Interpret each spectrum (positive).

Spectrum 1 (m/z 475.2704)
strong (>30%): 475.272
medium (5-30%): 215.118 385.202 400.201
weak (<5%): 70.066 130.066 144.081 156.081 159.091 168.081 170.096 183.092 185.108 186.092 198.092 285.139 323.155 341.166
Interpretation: Fragments with one fitting formula: 170.096 C12H12N+, 156.081 C11H10N+, 144.081 C10H10N+, 130.066 C9H8N+. Often a marker: 130.066 (indole methylene); isomers are possible. No formula scored well. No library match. Eluted at 2.8 min.

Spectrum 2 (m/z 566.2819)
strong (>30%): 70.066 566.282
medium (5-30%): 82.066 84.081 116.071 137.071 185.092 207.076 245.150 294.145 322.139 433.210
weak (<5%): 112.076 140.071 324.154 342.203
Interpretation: Fragments with one fitting formula: 137.071 C7H9N2O+, 116.071 C5H10NO2+, 84.081 C5H10N+. No formula scored well. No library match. Eluted at 1.9 min.

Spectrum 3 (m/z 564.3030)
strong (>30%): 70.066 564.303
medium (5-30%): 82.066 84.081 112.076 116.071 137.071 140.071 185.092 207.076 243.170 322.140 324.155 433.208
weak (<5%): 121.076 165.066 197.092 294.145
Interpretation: Fragments with one fitting formula: 165.066 C8H9N2O2+, 140.071 C7H10NO2+, 137.071 C7H9N2O+, 121.076 C7H9N2+, 116.071 C5H10NO2+, 112.076 C6H10NO+, 84.081 C5H10N+, 82.066 C5H8N+. Often a marker: 84.081 (lysine or pipecolate immonium); isomers are possible. No formula scored well. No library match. Eluted at 2.4 min.

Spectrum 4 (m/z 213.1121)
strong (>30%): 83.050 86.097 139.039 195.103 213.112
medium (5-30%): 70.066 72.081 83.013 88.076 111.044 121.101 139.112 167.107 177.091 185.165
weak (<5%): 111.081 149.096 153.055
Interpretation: Fragments with one fitting formula: 139.112 C9H15O+, 139.039 C7H7O3+, 121.101 C9H13+, 111.044 C6H7O2+, 88.076 C4H10NO+, 83.050 C5H7O+, 83.013 C4H3O2+. No formula scored well. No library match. Eluted at 2.2 min.

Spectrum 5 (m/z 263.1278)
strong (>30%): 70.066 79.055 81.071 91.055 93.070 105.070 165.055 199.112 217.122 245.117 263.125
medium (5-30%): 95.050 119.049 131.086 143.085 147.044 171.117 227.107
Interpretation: Fragments with one fitting formula: 171.117 C13H15+, 143.085 C11H11+, 131.086 C10H11+, 105.070 C8H9+, 95.050 C6H7O+, 93.070 C7H9+, 91.055 C7H7+, 79.055 C6H7+. Often a marker: 91.055 (benzyl or tropylium); isomers are possible. No formula scored well. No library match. Eluted at 2.5 min.

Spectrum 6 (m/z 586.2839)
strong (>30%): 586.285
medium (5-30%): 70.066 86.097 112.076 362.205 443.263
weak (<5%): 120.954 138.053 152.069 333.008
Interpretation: Fragments with one fitting formula: 112.076 C6H10NO+, 86.097 C5H12N+. Often a marker: 86.097 (leucine or isoleucine immonium); isomers are possible. No formula scored well. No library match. Eluted at 2.5 min.

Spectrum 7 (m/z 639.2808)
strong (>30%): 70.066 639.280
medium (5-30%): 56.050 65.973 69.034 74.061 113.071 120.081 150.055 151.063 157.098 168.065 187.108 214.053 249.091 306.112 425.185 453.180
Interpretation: Fragments with one fitting formula: 157.098 C7H13N2O2+, 120.081 C8H10N+, 113.071 C5H9N2O+. Often a marker: 120.081 (phenylalanine immonium); isomers are possible. No formula scored well. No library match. Eluted at 2.0 min.

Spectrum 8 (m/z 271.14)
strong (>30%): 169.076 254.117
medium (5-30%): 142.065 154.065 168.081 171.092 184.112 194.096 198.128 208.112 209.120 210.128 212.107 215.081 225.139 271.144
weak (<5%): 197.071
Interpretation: No formula scored well. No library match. Eluted at 2.4 min.

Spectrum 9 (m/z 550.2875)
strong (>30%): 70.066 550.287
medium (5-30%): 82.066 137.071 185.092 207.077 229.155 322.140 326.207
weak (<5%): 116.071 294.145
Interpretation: Fragments with one fitting formula: 137.071 C7H9N2O+, 116.071 C5H10NO2+. No formula scored well. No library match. Eluted at 2.2 min.

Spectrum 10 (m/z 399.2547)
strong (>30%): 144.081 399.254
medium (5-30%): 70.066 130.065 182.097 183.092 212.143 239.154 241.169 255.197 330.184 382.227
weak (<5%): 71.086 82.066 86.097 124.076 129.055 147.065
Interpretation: Fragments with one fitting formula: 147.065 C6H11O4+, 144.081 C10H10N+, 130.065 C9H8N+, 129.055 C6H9O3+, 124.076 C7H10NO+, 82.066 C5H8N+. Often a marker: 130.065 (indole methylene); isomers are possible. No formula scored well. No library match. Eluted at 2.6 min.

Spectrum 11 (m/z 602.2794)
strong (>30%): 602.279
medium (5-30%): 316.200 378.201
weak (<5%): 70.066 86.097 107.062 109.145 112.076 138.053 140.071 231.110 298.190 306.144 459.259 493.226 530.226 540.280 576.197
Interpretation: Fragments with one fitting formula: 140.071 C7H10NO2+, 112.076 C6H10NO+. No formula scored well. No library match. Eluted at 2.2 min.

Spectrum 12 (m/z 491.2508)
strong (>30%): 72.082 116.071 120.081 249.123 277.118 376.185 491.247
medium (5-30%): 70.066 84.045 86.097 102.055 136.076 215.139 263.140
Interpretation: Fragments with one fitting formula: 136.076 C8H10NO+, 120.081 C8H10N+, 116.071 C5H10NO2+, 102.055 C4H8NO2+, 86.097 C5H12N+, 84.045 C4H6NO+. Often a marker: 120.081 (phenylalanine immonium); isomers are possible. No formula scored well. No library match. Eluted at 2.3 min.

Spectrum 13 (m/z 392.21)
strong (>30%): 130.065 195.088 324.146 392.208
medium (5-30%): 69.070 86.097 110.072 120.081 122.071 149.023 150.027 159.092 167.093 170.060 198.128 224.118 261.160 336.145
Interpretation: Fragments with one fitting formula: 167.093 C7H11N4O+, 159.092 C10H11N2+, 149.023 C8H5O3+, 130.065 C9H8N+, 122.071 C6H8N3+, 120.081 C8H10N+, 110.072 C5H8N3+, 86.097 C5H12N+, 69.070 C5H9+. Often a marker: 149.023 (phthalate), 130.065 (indole methylene), 110.072 (histidine immonium); isomers are possible. No formula scored well. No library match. Eluted at 2.7 min.

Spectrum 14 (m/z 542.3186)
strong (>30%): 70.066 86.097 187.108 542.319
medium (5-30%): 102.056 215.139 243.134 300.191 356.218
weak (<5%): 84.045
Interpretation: Fragments with one fitting formula: 102.056 C4H8NO2+, 86.097 C5H12N+. Often a marker: 86.097 (leucine or isoleucine immonium); isomers are possible. No formula scored well. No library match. Eluted at 2.3 min.

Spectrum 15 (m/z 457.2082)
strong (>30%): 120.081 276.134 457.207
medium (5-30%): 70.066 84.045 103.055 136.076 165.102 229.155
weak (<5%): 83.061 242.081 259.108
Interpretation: Fragments with one fitting formula: 165.102 C9H13N2O+, 136.076 C8H10NO+, 120.081 C8H10N+, 103.055 C8H7+, 84.045 C4H6NO+. Often a marker: 120.081 (phenylalanine immonium); isomers are possible. No formula scored well. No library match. Eluted at 2.0 min.

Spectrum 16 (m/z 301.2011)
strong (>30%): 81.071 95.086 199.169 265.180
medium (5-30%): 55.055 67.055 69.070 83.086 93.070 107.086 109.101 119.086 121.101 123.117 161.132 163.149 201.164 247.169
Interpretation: Fragments with one fitting formula: 163.149 C12H19+, 123.117 C9H15+, 121.101 C9H13+, 109.101 C8H13+, 107.086 C8H11+, 95.086 C7H11+, 93.070 C7H9+, 83.086 C6H11+, 69.070 C5H9+. No formula scored well. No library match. Eluted at 2.9 min.

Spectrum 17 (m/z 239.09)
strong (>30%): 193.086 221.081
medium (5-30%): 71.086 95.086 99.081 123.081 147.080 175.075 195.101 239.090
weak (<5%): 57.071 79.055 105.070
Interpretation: Fragments with one fitting formula: 147.080 C10H11O+, 123.081 C8H11O+, 99.081 C6H11O+, 95.086 C7H11+. No formula scored well. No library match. Eluted at 2.6 min.

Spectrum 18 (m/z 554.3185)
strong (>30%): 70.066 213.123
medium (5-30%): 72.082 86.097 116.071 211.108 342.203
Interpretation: Fragments with one fitting formula: 116.071 C5H10NO2+, 86.097 C5H12N+. Often a marker: 86.097 (leucine or isoleucine immonium); isomers are possible. No formula scored well. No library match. Eluted at 2.3 min.

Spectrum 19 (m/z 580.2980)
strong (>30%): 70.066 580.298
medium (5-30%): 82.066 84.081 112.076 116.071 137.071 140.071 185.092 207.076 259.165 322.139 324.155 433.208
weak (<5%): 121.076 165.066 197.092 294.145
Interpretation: Fragments with one fitting formula: 165.066 C8H9N2O2+, 140.071 C7H10NO2+, 137.071 C7H9N2O+, 121.076 C7H9N2+, 116.071 C5H10NO2+, 112.076 C6H10NO+, 84.081 C5H10N+, 82.066 C5H8N+. Often a marker: 84.081 (lysine or pipecolate immonium); isomers are possible. No formula scored well. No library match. Eluted at 2.2 min.

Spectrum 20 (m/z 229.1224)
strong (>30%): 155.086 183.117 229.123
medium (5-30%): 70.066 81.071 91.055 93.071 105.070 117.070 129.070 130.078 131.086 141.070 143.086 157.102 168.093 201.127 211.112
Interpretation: Fragments with one fitting formula: 157.102 C12H13+, 155.086 C12H11+, 143.086 C11H11+, 141.070 C11H9+, 131.086 C10H11+, 129.070 C10H9+, 117.070 C9H9+, 105.070 C8H9+, 93.071 C7H9+, 91.055 C7H7+, 81.071 C6H9+. Often a marker: 91.055 (benzyl or tropylium); isomers are possible. No formula scored well. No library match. Eluted at 2.7 min.

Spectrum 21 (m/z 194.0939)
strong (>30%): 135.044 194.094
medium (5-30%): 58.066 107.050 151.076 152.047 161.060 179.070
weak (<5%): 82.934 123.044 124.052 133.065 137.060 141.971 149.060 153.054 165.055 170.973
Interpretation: Fragments with one fitting formula: 151.076 C9H11O2+, 137.060 C8H9O2+, 123.044 C7H7O2+, 107.050 C7H7O+. No formula scored well. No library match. Eluted at 2.6 min.

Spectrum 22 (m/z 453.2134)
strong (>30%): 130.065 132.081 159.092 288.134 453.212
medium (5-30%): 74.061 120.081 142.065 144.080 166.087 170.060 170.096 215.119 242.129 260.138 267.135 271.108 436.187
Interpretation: Fragments with one fitting formula: 166.087 C9H12NO2+, 159.092 C10H11N2+, 142.065 C10H8N+, 132.081 C9H10N+, 130.065 C9H8N+, 120.081 C8H10N+. Often a marker: 159.092 (tryptophan immonium), 130.065 (indole methylene), 120.081 (phenylalanine immonium); isomers are possible. No formula scored well. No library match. Eluted at 2.5 min.

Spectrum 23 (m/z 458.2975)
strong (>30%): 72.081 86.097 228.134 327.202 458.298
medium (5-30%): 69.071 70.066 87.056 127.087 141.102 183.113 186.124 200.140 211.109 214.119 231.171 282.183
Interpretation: Fragments with one fitting formula: 141.102 C7H13N2O+, 87.056 C3H7N2O+, 86.097 C5H12N+. Often a marker: 86.097 (leucine or isoleucine immonium); isomers are possible. No formula scored well. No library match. Eluted at 2.3 min.

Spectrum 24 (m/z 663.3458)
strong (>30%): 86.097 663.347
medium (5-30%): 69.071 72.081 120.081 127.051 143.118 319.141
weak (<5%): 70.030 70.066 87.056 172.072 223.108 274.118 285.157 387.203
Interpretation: Fragments with one fitting formula: 172.072 C6H10N3O3+, 143.118 C7H15N2O+, 127.051 C5H7N2O2+, 120.081 C8H10N+, 86.097 C5H12N+. Often a marker: 120.081 (phenylalanine immonium), 86.097 (leucine or isoleucine immonium); isomers are possible. No formula scored well. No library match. Eluted at 2.3 min.

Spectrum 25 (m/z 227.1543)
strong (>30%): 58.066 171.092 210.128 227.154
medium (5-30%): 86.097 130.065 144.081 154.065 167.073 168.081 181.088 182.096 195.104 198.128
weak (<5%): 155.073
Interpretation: Fragments with one fitting formula: 171.092 C11H11N2+, 144.081 C10H10N+, 130.065 C9H8N+, 86.097 C5H12N+. No formula scored well. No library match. Eluted at 2.4 min.

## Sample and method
Sample origin: Penicillium expansum
Mass spectrometer: Q Exactive Plus
Preparation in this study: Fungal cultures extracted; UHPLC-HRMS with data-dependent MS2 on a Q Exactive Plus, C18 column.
Method: UHPLC-HRMS ddMS2 C18 Q Exactive Plus
Data set: environmental fungi dataset 01
Tags: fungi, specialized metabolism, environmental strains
